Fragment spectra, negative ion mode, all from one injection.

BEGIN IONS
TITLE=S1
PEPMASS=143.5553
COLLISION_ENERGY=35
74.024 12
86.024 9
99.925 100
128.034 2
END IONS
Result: Unassigned. Eluted at 11.4 min.

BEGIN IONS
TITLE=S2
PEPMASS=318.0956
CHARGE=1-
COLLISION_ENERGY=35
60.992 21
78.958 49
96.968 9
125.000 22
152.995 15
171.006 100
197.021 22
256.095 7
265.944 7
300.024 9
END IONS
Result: Candidate ion formulas, none certain: C9H21NO9P- (score 0.65, explains 77%). If C9H21NO9P-: main product ions: 256.095 C8H19NO6P-, 197.021 C5H10O6P-, 171.006 C3H8O6P-, 152.995 C3H6O5P-, 125.000 C2H6O4P-, 96.968 H2O4P-, 78.958 O3P-, 60.992 CHO3-. Eluted at 11.5 min.

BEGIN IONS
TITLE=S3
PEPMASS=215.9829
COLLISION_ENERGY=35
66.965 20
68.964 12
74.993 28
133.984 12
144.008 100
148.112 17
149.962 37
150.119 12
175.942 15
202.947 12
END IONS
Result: No annotation. Eluted at 11.5 min.

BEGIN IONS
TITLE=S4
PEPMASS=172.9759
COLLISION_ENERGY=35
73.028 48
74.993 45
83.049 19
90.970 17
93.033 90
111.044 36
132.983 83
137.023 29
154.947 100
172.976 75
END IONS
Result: No confident match or formula. The spectrum may be mixed. Eluted at 11.5 min.

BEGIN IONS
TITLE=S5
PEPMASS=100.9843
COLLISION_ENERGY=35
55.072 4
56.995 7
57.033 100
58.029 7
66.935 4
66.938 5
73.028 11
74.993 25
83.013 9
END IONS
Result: No annotation. The spectrum may be mixed. Eluted at 11.5 min.

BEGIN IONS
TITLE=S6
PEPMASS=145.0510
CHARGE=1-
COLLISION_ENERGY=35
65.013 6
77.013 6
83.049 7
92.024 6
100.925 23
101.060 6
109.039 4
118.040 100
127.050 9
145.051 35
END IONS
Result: Ion formula probably C6H9O4-. A better scan would help confirm this. Some main peaks are unassigned, so the spectrum may be mixed. Eluted at 11.5 min.

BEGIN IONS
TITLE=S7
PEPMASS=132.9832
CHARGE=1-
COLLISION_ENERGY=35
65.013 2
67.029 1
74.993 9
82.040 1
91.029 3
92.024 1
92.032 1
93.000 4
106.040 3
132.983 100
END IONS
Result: Unknown. Eluted at 11.6 min.

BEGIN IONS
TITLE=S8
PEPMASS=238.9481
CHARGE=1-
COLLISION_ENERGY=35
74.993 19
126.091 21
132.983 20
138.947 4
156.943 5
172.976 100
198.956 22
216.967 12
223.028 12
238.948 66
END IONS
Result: Reads as inorganic or metal-containing ion. Eluted at 11.6 min.

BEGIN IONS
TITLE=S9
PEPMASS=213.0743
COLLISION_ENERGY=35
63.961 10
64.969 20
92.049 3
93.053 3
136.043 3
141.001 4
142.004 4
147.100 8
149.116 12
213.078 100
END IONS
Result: Fragments with one fitting formula: 92.049 C6H6N-. The spectrum may be mixed. Eluted at 11.6 min.

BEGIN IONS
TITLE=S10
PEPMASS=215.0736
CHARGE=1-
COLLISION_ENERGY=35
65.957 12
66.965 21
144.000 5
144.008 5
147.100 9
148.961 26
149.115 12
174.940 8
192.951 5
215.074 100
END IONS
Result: Not annotated. Eluted at 11.7 min.

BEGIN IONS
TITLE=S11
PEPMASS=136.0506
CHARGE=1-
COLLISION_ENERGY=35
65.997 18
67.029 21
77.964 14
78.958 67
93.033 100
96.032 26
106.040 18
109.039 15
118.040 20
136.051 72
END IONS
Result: Ion C6H6N3O-, likely [M-H]- of C6H7N3O; structure open. Eluted at 11.7 min.

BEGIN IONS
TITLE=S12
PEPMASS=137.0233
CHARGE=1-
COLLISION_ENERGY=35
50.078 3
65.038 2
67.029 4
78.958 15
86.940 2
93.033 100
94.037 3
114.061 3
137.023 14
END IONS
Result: Neutral losses: CO2 to 93.033. Candidate ion formulas, none certain: C7H5O3- (score 0.84, explains 48%). Eluted at 11.7 min.

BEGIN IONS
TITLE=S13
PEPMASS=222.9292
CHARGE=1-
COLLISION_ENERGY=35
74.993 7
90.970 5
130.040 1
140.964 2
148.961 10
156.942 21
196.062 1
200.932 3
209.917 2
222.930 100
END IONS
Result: Reads as inorganic or metal-containing ion. Eluted at 11.7 min.

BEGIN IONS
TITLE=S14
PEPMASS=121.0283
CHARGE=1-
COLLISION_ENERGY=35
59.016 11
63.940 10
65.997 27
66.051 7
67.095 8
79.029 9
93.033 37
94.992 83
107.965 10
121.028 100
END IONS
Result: Neutral losses: CO to 93.033. Fragments with one fitting formula: 79.029 C4H3N2-. The spectrum may be mixed. Eluted at 11.7 min.

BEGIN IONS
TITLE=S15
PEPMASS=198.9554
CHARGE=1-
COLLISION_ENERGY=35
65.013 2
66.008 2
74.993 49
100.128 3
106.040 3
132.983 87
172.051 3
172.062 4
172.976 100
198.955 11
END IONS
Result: Reads as inorganic or metal-containing ion. Eluted at 11.8 min.

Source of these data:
Mass spectrometer: Q Exactive
Study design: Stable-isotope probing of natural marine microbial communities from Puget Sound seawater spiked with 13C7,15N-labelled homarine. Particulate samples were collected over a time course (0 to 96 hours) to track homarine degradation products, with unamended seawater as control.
Sample metadata: material: standard mix of compounds in water; method: HILIC negative mode DDA; run type: standard; chromatography: HILIC; SeQuant ZIC- pHILIC (150 x 2.1mm,5um); sample source: Standards
Project: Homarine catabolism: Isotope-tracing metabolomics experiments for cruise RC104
